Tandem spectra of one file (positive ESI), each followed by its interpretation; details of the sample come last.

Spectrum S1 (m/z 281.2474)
50-100% at m/z 263.2006 133.1011 109.1012 [C8H13+] 99.0804 [C6H11O+] 95.0855 [C7H11+] 93.0699 [C7H9+] 81.0700 [C6H9+] 69.0702 [C5H9+] 67.0546 [C5H7+] 57.0704 [C4H9+].
20-50% at m/z 281.2470 [precursor] 263.2363 [C18H31O+] 231.2106 [C17H27+] 219.1744 [C15H23O+] 179.1430 [C12H19O+] 151.1117 [C10H15O+] 147.1168 137.0961 [C9H13O+] 135.1168 127.1117 [C8H15O+] 123.1167 [C9H15+] 121.1012 119.0855 [C9H11+] 107.0855 [C8H11+] 105.0698 [C8H9+] 97.1012 [C7H13+] 95.0491 [C6H7O+] 91.0542 [C7H7+] 83.0856 [C6H11+] 83.0492 [C5H7O+] 79.0544 [C6H7+] 71.0858 [C5H11+] 55.0547 [C4H7+].
5-20% at m/z 139.1117 [C9H15O+] 97.0648 [C6H9O+] 85.0649 [C5H9O+].
ID: The ion is C18H33O2+. Class: Fatty Acyls. (p = 1.00). Retention time: 5.5 min.

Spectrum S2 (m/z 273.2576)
50-100% at m/z 273.2568 [precursor] 175.1118 145.1012.
20-50% at m/z 255.1744 245.1898 237.1636 217.1949 [C16H25+] 201.1274 189.1274 175.1479 [C13H19+] 171.1167 161.1325 [C12H17+] 159.1170 157.1012 147.1167 135.0803 133.1012 131.0855 121.1011 119.0855 [C9H11+] 117.0698 [C9H9+] 109.1012 [C8H13+] 107.0855 [C8H11+] 105.0699 [C8H9+] 95.0855 [C7H11+] 93.0699 [C7H9+] 91.0542 [C7H7+] 81.0700 [C6H9+] 67.0546 [C5H7+] 57.0340.
5-20% at m/z 161.0962 135.1166 123.1167 [C9H15+] 123.0804 79.0544 [C6H7+] 69.0702 [C5H9+].
ID: Tentative composition C20H33+. (p = 0.90). Retention time: 5.7 min.

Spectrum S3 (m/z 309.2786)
50-100% at m/z 291.1949 95.0855 [C7H11+] 81.0700 [C6H9+].
20-50% at m/z 273.1850 249.2578 [C18H33+] 147.1168 133.1011 123.1169 [C9H15+] 121.1011 119.0855 [C9H11+] 113.0597 [C6H9O2+] 109.1012 [C8H13+] 107.0856 [C8H11+] 97.1012 [C7H13+] 93.0700 [C7H9+] 85.0649 [C5H9O+] 83.0856 [C6H11+] 69.0702 [C5H9+] 67.0546 [C5H7+] 57.0704 [C4H9+] 57.0340 [C3H5O+].
5-20% at m/z 175.1115 161.1323 [C12H17+] 159.1166 157.1007 149.0963 [C10H13O+] 145.1014 135.1169 135.0804 [C9H11O+] 131.0855 105.0700 [C8H9+] 95.0492 [C6H7O+] 91.0541 [C7H7+] 79.0544 [C6H7+] 71.0858 [C5H11+] 55.0547 [C4H7+].
ID: The ion is C20H37O2+. (p = 0.99). Retention time: 5.7 min.

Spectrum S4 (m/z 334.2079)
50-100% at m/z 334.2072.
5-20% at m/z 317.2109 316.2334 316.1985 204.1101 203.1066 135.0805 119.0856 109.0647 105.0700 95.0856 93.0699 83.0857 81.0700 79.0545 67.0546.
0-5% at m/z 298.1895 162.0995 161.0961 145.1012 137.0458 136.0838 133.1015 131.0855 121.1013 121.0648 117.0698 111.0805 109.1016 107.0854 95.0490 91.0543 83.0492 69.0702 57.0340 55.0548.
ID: Fragments with one fitting formula: 121.0648 C8H9O+, 119.0856 C9H11+, 117.0698 C9H9+, 111.0805 C7H11O+, 109.1016 C8H13+, 109.0647 C7H9O+, 107.0854 C8H11+, 105.0700 C8H9+, 95.0856 C7H11+, 95.0490 C6H7O+, 93.0699 C7H9+, 91.0543 C7H7+, 83.0857 C6H11+, 83.0492 C5H7O+, 81.0700 C6H9+, 79.0545 C6H7+, 69.0702 C5H9+, 67.0546 C5H7+, 57.0340 C3H5O+, 55.0548 C4H7+. No confident formula. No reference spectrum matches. Retention time: 5.5 min.

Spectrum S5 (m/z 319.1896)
50-100% at m/z 301.2160 245.1900 [C17H25O+] 131.0856 109.0648 [C7H9O+] 95.0856 [C7H11+] 81.0700 [C6H9+].
20-50% at m/z 319.1881 [precursor] 163.1117 [C11H15O+] 159.1169 149.0961 [C10H13O+] 147.1167 145.1012 135.1167 135.0805 [C9H11O+] 133.1011 121.1011 121.0648 [C8H9O+] 119.0856 [C9H11+] 117.0698 [C9H9+] 109.1013 [C8H13+] 107.0855 [C8H11+] 107.0492 [C7H7O+] 105.0699 [C8H9+] 95.0492 [C6H7O+] 93.0699 [C7H9+] 91.0543 [C7H7+] 83.0857 [C6H11+] 79.0544 [C6H7+] 69.0702 [C5H9+] 69.0338 [C4H5O+] 67.0546 [C5H7+] 57.0340 [C3H5O+].
5-20% at m/z 173.1325 [C13H17+] 171.1168 [C13H15+] 161.0962 [C11H13O+] 123.0804 [C8H11O+].
ID: Tentative composition C17H28NaO4+. (p = 0.50). Retention time: 5.7 min.

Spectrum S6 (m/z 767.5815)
50-100% at m/z 357.2789 [C24H37O2+].
5-20% at m/z 339.2682 [C24H35O+] 321.2575 [C24H33+] 247.1693 [C16H23O2+] 243.2105 [C18H27+] 221.1537 [C14H21O2+] 215.1795 [C16H23+] 195.1379 [C12H19O2+] 175.1482 [C13H19+] 161.1325 [C12H17+] 149.1324 [C11H17+] 147.1169 135.1168 121.1012 107.0856 [C8H11+] 95.0855 [C7H11+] 81.0700 [C6H9+].
0-5% at m/z 358.2829 275.2007 [C18H27O2+] 261.1848 [C17H25O2+] 235.1691 229.1950 [C17H25+] 211.1482 207.1380 203.1792 201.1636 [C15H21+] 189.1636 [C14H21+] 187.1479 181.1220 163.1479 [C12H19+] 159.1169 133.1012 119.0857 109.1012 [C8H13+] 105.0699 93.0699.
ID: Tentatively CC(CCC(=O)OC1CCC2(C)C(CCC3C2CC(O)C2(C)C(C(C)CCC(=O)O)CCC32)C1)C1CCC2C3CCC4CC(O)CCC4(C)C3CC(O)C12C or a related isomer (C48H78O7, [M+H]+). Class: Steroids and steroid derivatives. (p = 0.51). Retention time: 5.8 min.

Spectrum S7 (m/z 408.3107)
50-100% at m/z 355.2634 [C24H35O2+].
20-50% at m/z 373.2738 [C24H37O3+] 337.2527 [C24H33O+].
5-20% at m/z 408.3131 [precursor] 319.2422 [C24H31+] 213.1639 [C16H21+] 159.1169.
0-5% at m/z 313.2169 285.2215 267.2109 255.1738 247.1694 241.1947 241.1588 229.1589 227.1790 227.1439 225.1638 223.1489 211.1484 199.1484 185.1325 173.1328 161.1327 157.1012 147.1168 145.1012 135.1168 133.1011 121.1012 119.0855 109.1011 107.0855 [C8H11+] 95.0856 93.0700 81.0701.
ID: Tentatively 7alpha-hydroxy-3-oxo-5beta-cholan-24-oate, CC(CCC(=O)O)C1CCC2C3C(O)CC4CC(=O)CCC4(C)C3CCC12C or a related isomer (C24H38O4, [M+NH4]+). (p = 0.68). Retention time: 5.8 min.
Possible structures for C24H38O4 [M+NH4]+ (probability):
  Apocholic acid, CC(CCC(=O)O)C1CCC2=C3CCC4CC(O)CCC4(C)C3CC(O)C21C (0.30)
  7alpha-hydroxy-3-oxo-5beta-cholan-24-oate, CC(CCC(=O)O)C1CCC2C3C(O)CC4CC(=O)CCC4(C)C3CCC12C (0.12)
  something else (0.58)

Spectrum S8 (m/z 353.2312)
50-100% at m/z 335.2377 317.2096 299.2005 [C20H27O2+] 261.1855 [C17H25O2+] 135.1167 119.0856 [C9H11+] 109.0648 [C7H9O+] 95.0855 [C7H11+] 81.0701 [C6H9+].
20-50% at m/z 307.2419 289.2167 [C19H29O2+] 279.1964 [C17H27O3+] 229.1586 211.1481 199.1481 159.1168 159.0806 [C11H11O+] 157.1014 [C12H13+] 147.1169 145.1012 143.0856 [C11H11+] 135.0805 [C9H11O+] 133.1012 131.0855 125.0598 [C7H9O2+] 123.0805 [C8H11O+] 121.1012 109.1012 [C8H13+] 107.0855 [C8H11+] 105.0700 [C8H9+] 97.0648 [C6H9O+] 93.0700 [C7H9+] 79.0544 [C6H7+] 69.0702 [C5H9+] 67.0546 [C5H7+] 57.0340 [C3H5O+].
ID: Tentative composition C20H33O5+. (p = 0.84). Retention time: 5.6 min.

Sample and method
Source given for the study: environmental samples
MS platform: Q Exactive
Preparation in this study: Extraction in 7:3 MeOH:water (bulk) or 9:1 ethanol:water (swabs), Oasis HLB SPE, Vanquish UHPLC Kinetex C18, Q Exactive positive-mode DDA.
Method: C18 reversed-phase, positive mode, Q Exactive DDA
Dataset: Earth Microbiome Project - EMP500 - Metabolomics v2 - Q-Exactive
